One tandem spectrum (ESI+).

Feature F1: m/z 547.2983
strong (>30%): 365.2108 [C24H29O3+] 347.2003 85.0291 [C4H5O2+] 383.2218 [C24H31O4+] 337.2158 [C23H29O2+]
medium (5-30%): 129.0546 [C6H9O3+] 401.2326 [C24H33O5+] 269.1913 [C19H25O+] 281.1523 [C19H21O2+] 366.2177 71.0506 [C4H7O+] 319.2063 [C23H27O+] 295.1672 529.2756 147.0692 329.1887 251.1788 [C19H23+] 299.1626 [C19H23O3+]
Call: Tentative composition C30H43O9+. A better scan would help confirm this. Confidence 0.81. RT = 400 s.
Candidates for C30H42O9 [M+H]+, with the chance of each: CC1OC(OC2CCC3(C=O)C(CCC4C3CCC3(C)C(c5ccc(=O)oc5)CCC43O)C2)C(O)C(O)C1O (0.09) | CC1OC(OC2C=C3CCC4C(CC(O)C5(C)C(c6ccc(=O)oc6)CCC45O)C3(C)CC2)C(O)C(O)C1O (0.07) | none of these (0.84)

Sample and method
Acquired on: Maxis II HD Bruker q-TOF
Study design: A spectral library dataset of NIH natural products plate 15 acquired with different MS/MS precursor filtering (isolation) windows from 0.5 to 10 Da. The design tests how window width affects acquisition; blanks are included.
Preparation in this study: Natural product library plate 15 injected at 5 or 10 uL; Bruker Maxis II HD q-TOF, data-dependent MS/MS with varied filtering windows.
Sample metadata: method: filtering window 2 Da; material: NIH natural products library plate 15
Title: Filtering window from 0.5 to 10 Da - NIH natural products plate 15
Tags: Spectral libraries, Filtering windows, NIH
